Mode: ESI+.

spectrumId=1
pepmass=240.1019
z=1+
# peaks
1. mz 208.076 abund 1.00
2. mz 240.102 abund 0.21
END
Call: C15H14NO2+; most likely C15H13NO2 as [M+H]+. No structure assigned. Observed at 8.8 min.
Peak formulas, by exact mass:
  240.102: C15H14NO2+ precursor
  208.076: C14H10NO+

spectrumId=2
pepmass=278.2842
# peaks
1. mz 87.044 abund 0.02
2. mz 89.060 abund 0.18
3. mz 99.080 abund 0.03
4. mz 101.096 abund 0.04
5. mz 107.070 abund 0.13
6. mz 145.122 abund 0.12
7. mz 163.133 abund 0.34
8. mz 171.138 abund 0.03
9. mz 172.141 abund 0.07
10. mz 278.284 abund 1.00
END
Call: Ion formula probably C19H36N+. Observed at 8.8 min.

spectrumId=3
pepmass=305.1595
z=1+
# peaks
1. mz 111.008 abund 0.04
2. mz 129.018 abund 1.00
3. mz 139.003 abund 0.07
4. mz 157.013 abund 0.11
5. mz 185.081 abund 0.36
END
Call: [M+H]+ of C14H24O7; a weak lead is 5-butoxy-3-butoxycarbonyl-3-hydroxy-5-oxopentanoic acid, CCCCOC(=O)CC(O)(CC(=O)O)C(=O)OCCCC or something close to it. Likely class: Carboxylic acids and derivatives. Observed at 8.7 min.
Structure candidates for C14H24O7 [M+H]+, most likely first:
  5-butoxy-3-butoxycarbonyl-3-hydroxy-5-oxopentanoic acid, CCCCOC(=O)CC(O)(CC(=O)O)C(=O)OCCCC 0.31
  1,3-Dibutyl citrate, CCCCOC(=O)CC(O)(CC(=O)OCCCC)C(=O)O 0.22
  CCCCOC(=O)CC(O)(CC(=O)OCC)C(=O)OCC 0.03
  something else 0.44
Peak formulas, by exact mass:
  185.081: C9H13O4+
  157.013: C6H5O5+
  129.018: C5H5O4+
  111.008: C5H3O3+

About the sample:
Source given for the study: environmental samples
Instrument: Q Exactive
Study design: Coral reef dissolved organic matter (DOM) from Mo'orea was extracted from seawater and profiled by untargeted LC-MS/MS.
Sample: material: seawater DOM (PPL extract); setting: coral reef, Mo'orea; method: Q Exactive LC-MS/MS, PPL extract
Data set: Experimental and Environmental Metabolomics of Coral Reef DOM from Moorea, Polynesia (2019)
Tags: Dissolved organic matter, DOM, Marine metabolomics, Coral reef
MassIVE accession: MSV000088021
